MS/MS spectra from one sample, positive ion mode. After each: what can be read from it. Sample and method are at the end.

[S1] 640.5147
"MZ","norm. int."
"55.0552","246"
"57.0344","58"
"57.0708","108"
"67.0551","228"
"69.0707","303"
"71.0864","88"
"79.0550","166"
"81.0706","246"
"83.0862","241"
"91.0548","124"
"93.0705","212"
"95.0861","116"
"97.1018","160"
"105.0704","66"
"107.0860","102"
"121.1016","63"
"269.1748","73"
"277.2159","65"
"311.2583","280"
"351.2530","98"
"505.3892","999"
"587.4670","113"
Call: Low-mass fragments fit 121.1016 C9H13+, 107.0860 C8H11+, 105.0704 C8H9+, 97.1018 C7H13+, 95.0861 C7H11+, 93.0705 C7H9+, 91.0548 C7H7+, 83.0862 C6H11+, 81.0706 C6H9+, 79.0550 C6H7+. CE 27.5.

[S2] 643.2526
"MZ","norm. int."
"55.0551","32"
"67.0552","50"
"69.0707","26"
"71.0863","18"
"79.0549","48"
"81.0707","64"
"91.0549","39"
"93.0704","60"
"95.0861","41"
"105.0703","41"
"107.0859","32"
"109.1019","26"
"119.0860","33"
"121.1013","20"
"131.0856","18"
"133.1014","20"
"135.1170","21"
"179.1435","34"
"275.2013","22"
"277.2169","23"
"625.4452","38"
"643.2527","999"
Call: Low-mass fragments fit 135.1170 C10H15+, 133.1014 C10H13+, 131.0856 C10H11+, 121.1013 C9H13+, 119.0860 C9H11+, 109.1019 C8H13+, 107.0859 C8H11+, 105.0703 C8H9+, 95.0861 C7H11+, 93.0704 C7H9+, 91.0549 C7H7+, 81.0707 C6H9+, 79.0549 C6H7+. CE 27.5.

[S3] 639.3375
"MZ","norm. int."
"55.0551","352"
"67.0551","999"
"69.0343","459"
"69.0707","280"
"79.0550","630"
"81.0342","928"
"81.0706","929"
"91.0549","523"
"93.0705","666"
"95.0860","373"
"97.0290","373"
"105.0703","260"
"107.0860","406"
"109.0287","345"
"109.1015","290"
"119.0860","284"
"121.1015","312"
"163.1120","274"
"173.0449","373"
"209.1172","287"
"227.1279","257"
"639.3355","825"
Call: Low-mass fragments fit 173.0449 C7H9O5+, 163.1120 C11H15O+, 121.1015 C9H13+, 119.0860 C9H11+, 109.1015 C8H13+, 109.0287 C6H5O2+, 107.0860 C8H11+, 105.0703 C8H9+, 97.0290 C5H5O2+, 95.0860 C7H11+, 93.0705 C7H9+, 91.0549 C7H7+, 81.0706 C6H9+, 81.0342 C5H5O+, 79.0550 C6H7+. CE 27.5.

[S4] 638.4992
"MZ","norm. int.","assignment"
"55.0551","468","C4H7+"
"57.0708","193","C4H9+"
"67.0551","508","C5H7+"
"69.0707","630","C5H9+"
"71.0864","178","C5H11+"
"79.0549","363","C6H7+"
"81.0706","559","C6H9+"
"83.0862","476","C6H11+"
"91.0548","358","C7H7+"
"93.0704","394","C7H9+"
"95.0861","266","C7H11+"
"97.1016","339","C7H13+"
"105.0703","215","C8H9+"
"107.0858","240","C8H11+"
"119.0857","183","C9H11+"
"121.1014","179","C9H13+"
"275.2000","194",""
"311.2579","719",""
"349.2382","204","C21H33O4+"
"491.3741","318","C30H51O5+"
"505.3889","999","C31H53O5+"
"585.4521","202","C37H61O5+"
Call: Best ion formula, uncertain: C37H68NO7+. CE 27.5.

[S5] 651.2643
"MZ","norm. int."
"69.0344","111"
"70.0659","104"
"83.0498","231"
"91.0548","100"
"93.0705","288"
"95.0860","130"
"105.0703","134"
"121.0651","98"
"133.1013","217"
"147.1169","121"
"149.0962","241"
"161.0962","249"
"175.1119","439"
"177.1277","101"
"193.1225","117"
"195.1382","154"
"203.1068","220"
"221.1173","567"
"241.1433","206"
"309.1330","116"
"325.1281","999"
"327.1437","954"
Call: Low-mass fragments fit 161.0962 C11H13O+, 149.0962 C10H13O+, 147.1169 C11H15+, 133.1013 C10H13+, 121.0651 C8H9O+, 105.0703 C8H9+, 95.0860 C7H11+, 93.0705 C7H9+, 91.0548 C7H7+, 83.0498 C5H7O+, 70.0659 C4H8N+. CE 27.5.

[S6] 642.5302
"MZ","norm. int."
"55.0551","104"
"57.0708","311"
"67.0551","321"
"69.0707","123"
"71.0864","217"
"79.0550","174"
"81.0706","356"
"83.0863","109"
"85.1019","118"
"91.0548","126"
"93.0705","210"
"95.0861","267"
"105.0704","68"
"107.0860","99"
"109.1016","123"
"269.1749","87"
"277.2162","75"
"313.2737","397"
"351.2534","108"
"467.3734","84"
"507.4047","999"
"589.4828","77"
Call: Formula candidates: C37H72NO7+ 0.65. If C37H72NO7+: peaks explained: 589.4828 C37H65O5+, 467.3734 C28H51O5+, 351.2534 C21H35O4+, 313.2737 C19H37O3+, 277.2162 C18H29O2+, 269.1749 C15H25O4+, 109.1016 C8H13+, 107.0860 C8H11+, 105.0704 C8H9+, 95.0861 C7H11+, 93.0705 C7H9+, 91.0548 C7H7+, 85.1019 C6H13+, 83.0863 C6H11+, 81.0706 C6H9+, 79.0550 C6H7+, 71.0864 C5H11+, 69.0707 C5H9+, 67.0551 C5H7+, 57.0708 C4H9+, 55.0551 C4H7+. CE 27.5.

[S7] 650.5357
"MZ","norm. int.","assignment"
"55.0551","210","C4H7+"
"67.0551","785","C5H7+"
"69.0708","262","C5H9+"
"79.0550","469","C6H7+"
"81.0707","999","C6H9+"
"83.0862","209","C6H11+"
"91.0549","205","C7H7+"
"93.0705","612","C7H9+"
"95.0862","755","C7H11+"
"105.0704","324","C8H9+"
"107.0861","335","C8H11+"
"109.1016","255","C8H13+"
"119.0858","188","C9H11+"
"121.1016","289","C9H13+"
"131.0855","142","C10H11+"
"133.1015","144","C10H13+"
"243.2107","176","C18H27+"
"261.2217","262","C18H29O+"
"335.2584","509","C21H35O3+"
"337.2740","612","C21H37O3+"
"597.4914","202","C39H65O4+"
"615.4987","522","C39H67O5+"
Call: Best ion formula, uncertain: C39H72NO6+. CE 27.5.

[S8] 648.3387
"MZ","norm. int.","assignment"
"67.0552","36",""
"70.0660","78","C4H8N+"
"84.0815","35",""
"91.0549","115","C7H7+"
"98.0970","502","C6H12N+"
"109.1016","43","C8H13+"
"119.0496","280","C8H7O+"
"137.0963","66","C9H13O+"
"140.1436","189","C9H18N+"
"147.0442","999","C9H7O2+"
"158.1542","222","C9H20NO+"
"165.0913","35",""
"648.3386","809","C34H50NO11+ (precursor)"
Call: Best ion formula, uncertain: C34H50NO11+. Confidence 0.81. CE 27.5.

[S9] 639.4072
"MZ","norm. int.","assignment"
"55.0550","8","C4H7+"
"67.0549","12","C5H7+"
"79.0549","16","C6H7+"
"81.0706","15","C6H9+"
"83.0111","9","C2H4NaO2+"
"91.0547","13","C7H7+"
"93.0704","11","C7H9+"
"95.0860","12","C7H11+"
"105.0703","10","C8H9+"
"111.0421","25","C4H8NaO2+"
"127.0372","27","C4H8NaO3+"
"155.0680","26","C6H12NaO3+"
"171.0631","21","C6H12NaO4+"
"199.0943","33","C8H16NaO4+"
"204.1023","17",""
"205.1056","13",""
"215.0892","16","C8H16NaO5+"
"243.1211","14","C10H20NaO5+"
"287.1463","20",""
"391.1940","9","C16H32NaO9+"
"553.2986","51","C27H46NaO10+"
"639.4078","999","C33H60NaO10+ (precursor)"
Call: Likely formula C33H60O10 ([M+Na]+, ion C33H60NaO10+). Confidence 0.84. CE 27.5.

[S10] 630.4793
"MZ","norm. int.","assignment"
"55.0551","38",""
"57.0708","308","C4H9+"
"67.0551","47","C5H7+"
"71.0864","226","C5H11+"
"73.0655","92","C4H9O+"
"81.0707","39",""
"85.1018","193","C6H13+"
"87.0447","76","C4H7O2+"
"89.0603","999","C4H9O2+"
"97.1017","38",""
"99.1173","55","C7H15+"
"117.0915","69","C6H13O2+"
"133.0861","511","C6H13O3+"
"155.1795","53","C11H23+"
"177.1123","212","C8H17O4+"
"199.2062","40","C13H27O+"
"221.1370","52",""
"243.2323","97","C15H31O2+"
"287.2587","76","C17H35O3+"
"459.2799","39",""
"613.4531","90","C31H65O11+"
"630.4705","153",""
Call: [M+NH4]+ of C31H64O11; a weak lead is CCCCCCCCCCCOCCOCCOCCOCCOCCOCCOCCOCCOCCOCCO or something close to it. Likely class: Organooxygen compounds. Confidence 0.59. CE 27.5.
Candidates for C31H64O11 [M+NH4]+, with the chance of each: 0.59 CCCCCCCCCCCOCCOCCOCCOCCOCCOCCOCCOCCOCCOCCO; 0.41 other

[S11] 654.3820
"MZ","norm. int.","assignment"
"70.0659","999","C4H8N+"
"72.0816","60","C4H10N+"
"74.0607","20",""
"86.0971","90","C5H12N+"
"143.1180","53","C7H15N2O+"
"169.1337","275","C9H17N2O+"
"171.1129","29",""
"187.1078","190","C8H15N2O3+"
"197.1286","149","C10H17N2O2+"
"201.1235","40","C9H17N2O3+"
"268.1654","31",""
"280.1656","37",""
"287.0550","28",""
"288.0586","27",""
"288.1554","78","C12H22N3O5+"
"298.1761","122",""
"355.1982","40",""
"367.2339","24",""
"440.2876","80",""
"450.2722","32",""
"468.2821","237","C22H38N5O6+"
"484.2770","121","C22H38N5O7+"
Call: Best ion formula, uncertain: C30H52N7O9+. Confidence 0.71. CE 27.5.

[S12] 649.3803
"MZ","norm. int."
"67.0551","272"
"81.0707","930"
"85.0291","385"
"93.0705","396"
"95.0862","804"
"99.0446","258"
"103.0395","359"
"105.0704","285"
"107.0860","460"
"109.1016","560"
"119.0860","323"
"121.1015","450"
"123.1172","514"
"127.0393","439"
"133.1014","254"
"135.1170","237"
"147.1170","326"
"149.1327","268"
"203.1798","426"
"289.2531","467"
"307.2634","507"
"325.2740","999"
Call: Mass differences fit C12H20O10 to 325.2740. Low-mass fragments fit 149.1327 C11H17+, 147.1170 C11H15+, 135.1170 C10H15+, 133.1014 C10H13+, 127.0393 C6H7O3+, 123.1172 C9H15+, 121.1015 C9H13+, 119.0860 C9H11+, 109.1016 C8H13+, 107.0860 C8H11+, 105.0704 C8H9+, 103.0395 C4H7O3+, 99.0446 C5H7O2+, 95.0862 C7H11+, 93.0705 C7H9+, 85.0291 C4H5O2+, 81.0707 C6H9+. CE 27.5.

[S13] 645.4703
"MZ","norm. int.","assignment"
"55.0552","20","C4H7+"
"57.0344","8","C3H5O+"
"57.0707","14","C4H9+"
"67.0550","15","C5H7+"
"69.0708","27","C5H9+"
"71.0864","8","C5H11+"
"79.0549","9","C6H7+"
"81.0707","19","C6H9+"
"83.0863","19","C6H11+"
"91.0551","8","C7H7+"
"93.0703","15","C7H9+"
"95.0859","20","C7H11+"
"97.1019","17","C7H13+"
"105.0705","8","C8H9+"
"109.1016","7","C8H13+"
"121.1015","7","C9H13+"
"135.1170","8","C10H15+"
"311.2590","9","C19H35O3+"
"333.2047","7","C18H30NaO4+"
"335.2197","85","C18H32NaO4+"
"391.2454","28",""
"645.4706","999","C37H66NaO7+ (precursor)"
Call: Best ion formula, uncertain: C37H66NaO7+. CE 27.5.

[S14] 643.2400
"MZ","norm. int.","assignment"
"81.0705","33",""
"411.1463","53",""
"412.1528","40",""
"425.1636","112",""
"426.1691","77",""
"439.1365","150",""
"440.1916","44",""
"441.1930","370",""
"452.1423","36",""
"453.1532","161","C23H23N3O7+•"
"454.1584","42",""
"467.1718","253",""
"468.1790","158","C24H26N3O7+"
"469.1885","124",""
"481.1482","133","C24H23N3O8+•"
"496.1708","152",""
"527.2350","34",""
"555.2244","288","C31H31N4O6+"
"583.2193","999","C32H31N4O7+"
"584.2225","44",""
"615.2459","125","C33H35N4O8+"
"643.2394","828","C34H35N4O9+ (precursor)"
Call: Best ion formula, uncertain: C34H35N4O9+. Confidence 0.81. CE 27.5.

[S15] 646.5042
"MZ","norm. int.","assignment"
"55.0552","282","C4H7+"
"57.0345","187","C3H5O+"
"67.0551","854","C5H7+"
"69.0707","222","C5H9+"
"79.0550","602","C6H7+"
"81.0706","864","C6H9+"
"91.0549","506","C7H7+"
"93.0705","695","C7H9+"
"95.0862","630","C7H11+"
"105.0704","432","C8H9+"
"107.0861","402","C8H11+"
"109.1017","326","C8H13+"
"119.0860","297","C9H11+"
"121.1016","330","C9H13+"
"131.0857","202","C10H11+"
"133.1015","269","C10H13+"
"135.1171","209","C10H15+"
"147.1171","185","C11H15+"
"259.2061","226","C18H27O+"
"335.2580","999",""
"351.2534","332","C21H35O4+"
"611.4667","287",""
Call: Composition C39H68NO6+; not identified further. Confidence 0.96. CE 27.5.

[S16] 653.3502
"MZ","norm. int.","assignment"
"56.0504","50","C3H6N+"
"70.0659","39",""
"74.0608","54","C3H8NO+"
"84.0451","33",""
"84.0815","999","C5H10N+"
"86.0607","39",""
"86.0971","71","C5H12N+"
"91.0549","25",""
"101.1079","37",""
"121.0649","29",""
"129.1024","276","C6H13N2O+"
"132.1021","38",""
"136.0758","207","C8H10NO+"
"140.0707","31",""
"147.0440","25",""
"233.1494","30",""
"247.1443","27",""
"292.1651","32",""
"293.1131","26",""
"421.2088","36",""
"635.3392","27",""
"653.3506","522","C30H49N6O10+ (precursor)"
Call: Best ion formula, uncertain: C30H49N6O10+. Confidence 0.66. CE 27.5.

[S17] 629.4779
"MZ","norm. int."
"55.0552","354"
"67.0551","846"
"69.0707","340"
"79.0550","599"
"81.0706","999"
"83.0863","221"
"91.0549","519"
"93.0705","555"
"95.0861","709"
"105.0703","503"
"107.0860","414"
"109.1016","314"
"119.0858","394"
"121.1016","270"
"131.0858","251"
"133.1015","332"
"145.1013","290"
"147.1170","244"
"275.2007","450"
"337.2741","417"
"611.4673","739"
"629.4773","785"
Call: Low-mass fragments fit 147.1170 C11H15+, 145.1013 C11H13+, 133.1015 C10H13+, 131.0858 C10H11+, 121.1016 C9H13+, 119.0858 C9H11+, 109.1016 C8H13+, 107.0860 C8H11+, 105.0703 C8H9+, 95.0861 C7H11+, 93.0705 C7H9+, 91.0549 C7H7+, 83.0863 C6H11+, 81.0706 C6H9+, 79.0550 C6H7+. CE 27.5.

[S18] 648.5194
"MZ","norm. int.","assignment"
"55.0551","326","C4H7+"
"67.0551","851","C5H7+"
"69.0707","365","C5H9+"
"71.0864","192","C5H11+"
"79.0549","491","C6H7+"
"81.0705","886","C6H9+"
"83.0861","173","C6H11+"
"91.0549","317","C7H7+"
"93.0705","530","C7H9+"
"95.0861","756","C7H11+"
"105.0705","214","C8H9+"
"107.0859","410","C8H11+"
"109.1015","354","C8H13+"
"121.1014","297","C9H13+"
"135.1168","256","C10H15+"
"179.1429","379","C12H19O+"
"277.2157","256",""
"335.2581","678","C21H35O3+"
"337.2735","697",""
"351.2531","179","C21H35O4+"
"353.2687","311","C21H37O4+"
"613.4830","999","C39H65O5+"
Call: Best ion formula, uncertain: C39H70NO6+. CE 27.5.

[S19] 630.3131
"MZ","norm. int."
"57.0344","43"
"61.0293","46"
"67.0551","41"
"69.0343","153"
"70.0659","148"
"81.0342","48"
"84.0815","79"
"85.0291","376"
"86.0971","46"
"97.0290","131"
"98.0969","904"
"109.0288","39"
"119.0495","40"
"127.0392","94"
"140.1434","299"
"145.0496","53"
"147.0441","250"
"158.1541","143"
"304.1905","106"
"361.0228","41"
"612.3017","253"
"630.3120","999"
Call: Formula candidates: C30H48NO13+ 0.88. If C30H48NO13+: fragments: 612.3017 C30H46NO12+, 158.1541 C9H20NO+, 147.0441 C9H7O2+, 145.0496 C6H9O4+, 140.1434 C9H18N+, 127.0392 C6H7O3+, 119.0495 C8H7O+, 109.0288 C6H5O2+, 98.0969 C6H12N+, 97.0290 C5H5O2+, 86.0971 C5H12N+, 85.0291 C4H5O2+, 84.0815 C5H10N+, 81.0342 C5H5O+, 70.0659 C4H8N+, 69.0343 C4H5O+, 67.0551 C5H7+, 61.0293 C2H5O2+, 57.0344 C3H5O+. CE 27.5.

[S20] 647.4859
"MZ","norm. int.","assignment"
"55.0551","7","C4H7+"
"57.0343","8","C3H5O+"
"57.0708","23","C4H9+"
"67.0550","17","C5H7+"
"69.0708","8","C5H9+"
"71.0864","19","C5H11+"
"79.0549","6","C6H7+"
"81.0705","15","C6H9+"
"83.0863","8","C6H11+"
"85.1019","12","C6H13+"
"91.0549","5","C7H7+"
"93.0705","5","C7H9+"
"95.0861","16","C7H11+"
"109.1018","8","C8H13+"
"313.2743","15","C19H37O3+"
"335.2196","74","C18H32NaO4+"
"391.2472","33","C21H36NaO5+"
"547.4008","5",""
"647.4857","999","C37H68NaO7+ (precursor)"
Call: Best ion formula, uncertain: C37H68NaO7+. CE 27.5.

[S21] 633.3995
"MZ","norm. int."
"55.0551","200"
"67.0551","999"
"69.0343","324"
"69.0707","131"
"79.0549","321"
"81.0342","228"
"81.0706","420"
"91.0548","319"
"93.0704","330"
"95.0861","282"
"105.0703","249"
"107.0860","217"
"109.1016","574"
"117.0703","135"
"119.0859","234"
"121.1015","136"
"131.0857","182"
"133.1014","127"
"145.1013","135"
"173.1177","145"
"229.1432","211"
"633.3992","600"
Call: Low-mass fragments fit 173.1177 C9H17O3+, 145.1013 C11H13+, 133.1014 C10H13+, 131.0857 C10H11+, 121.1015 C9H13+, 119.0859 C9H11+, 117.0703 C9H9+, 109.1016 C8H13+, 107.0860 C8H11+, 105.0703 C8H9+, 95.0861 C7H11+, 93.0704 C7H9+, 91.0548 C7H7+, 81.0706 C6H9+, 81.0342 C5H5O+, 79.0549 C6H7+. CE 27.5.

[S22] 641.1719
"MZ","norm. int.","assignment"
"69.0344","25",""
"70.0660","27",""
"85.0291","67","C4H5O2+"
"97.0290","23",""
"153.0184","46","C7H5O4+"
"229.0498","21",""
"274.0474","37",""
"285.0396","38",""
"302.0424","127","C15H10O7+•"
"317.0657","999","C16H13O7+"
"479.1187","100","C22H23O12+"
Call: Likely formula C28H32O17 ([M+H]+, ion C28H33O17+). Likely class: Flavonoids. Confidence 0.99. CE 27.5.
Candidates for C28H32O17 [M+H]+, with the chance of each: 0.30 Isorhamnetin 3-gentiobioside, COc1cc(-c2oc3cc(O)cc(O)c3c(=O)c2OC2OC(COC3OC(CO)C(O)C(O)C3O)C(O)C(O)C2O)ccc1O; 0.09 Isorhamnetin 3-sophoroside, COc1cc(-c2oc3cc(O)cc(O)c3c(=O)c2OC2OC(CO)C(O)C(O)C2OC2OC(CO)C(O)C(O)C2O)ccc1O; 0.03 RH-Mpap, COc1cc(O)c2c(=O)c(OC3OC(CO)C(O)C(O)C3OC3OC(CO)C(O)C(O)C3O)c(-c3ccc(O)c(O)c3)oc2c1; 0.58 other

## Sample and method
Organism listed for the study: Sedum alfredii
Mass spectrometer: Q Exactive
Title: Reference metabolome of Sedum alfredii, several tissues, redundant spectra removed
